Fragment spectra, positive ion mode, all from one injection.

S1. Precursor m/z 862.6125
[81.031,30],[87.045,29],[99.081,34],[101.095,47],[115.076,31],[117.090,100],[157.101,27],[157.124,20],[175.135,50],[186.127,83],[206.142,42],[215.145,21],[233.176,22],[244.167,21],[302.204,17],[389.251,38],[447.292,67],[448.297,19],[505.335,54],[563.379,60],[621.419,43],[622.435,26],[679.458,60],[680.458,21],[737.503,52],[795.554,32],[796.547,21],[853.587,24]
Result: Low-mass fragments fit 157.101 C12H13+, 115.076 C6H11O2+, 99.081 C6H11O+, 87.045 C4H7O2+. Retention 547 s.

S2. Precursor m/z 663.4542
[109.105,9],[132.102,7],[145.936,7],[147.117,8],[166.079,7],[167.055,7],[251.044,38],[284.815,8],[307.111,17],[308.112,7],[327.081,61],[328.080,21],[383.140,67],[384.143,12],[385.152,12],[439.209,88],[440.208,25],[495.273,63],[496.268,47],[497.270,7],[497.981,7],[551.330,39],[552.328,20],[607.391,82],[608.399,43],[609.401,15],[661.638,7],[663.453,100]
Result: Neutral losses: C4H8 to 607.391. Assigned ions: 607.391 C38H56O4P+, 551.330 C34H48O4P+, 383.140 C22H24O4P+, 147.117 C11H15+. [M+H]+ of C42H63O4P, probably Tris(2,4-di-tert-butylphenyl)phosphate, CC(C)(C)c1ccc(OP(=O)(Oc2ccc(C(C)(C)C)cc2C(C)(C)C)Oc2ccc(C(C)(C)C)cc2C(C)(C)C)c(C(C)(C)C)c1. Retention 546 s.

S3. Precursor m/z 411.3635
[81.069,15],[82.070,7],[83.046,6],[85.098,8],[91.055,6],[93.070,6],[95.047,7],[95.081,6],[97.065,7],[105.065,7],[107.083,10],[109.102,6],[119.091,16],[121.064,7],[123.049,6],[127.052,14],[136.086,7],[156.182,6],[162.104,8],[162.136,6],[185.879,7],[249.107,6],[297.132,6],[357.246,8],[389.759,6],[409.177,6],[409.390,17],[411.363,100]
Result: Tentative composition C29H47O+. This scan alone may not settle the call. Retention 545 s.

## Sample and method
Source: Homo sapiens
MS platform: maXis
Sample metadata: clinical group: rotavirus vaccine responder; material: stool; treatment: antibiotic use: <6 months; cesarean delivery: No; extract: 90% ethanol
Study: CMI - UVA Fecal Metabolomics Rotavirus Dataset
Keywords: CMI, GNPS, Fecal, Metabolomics
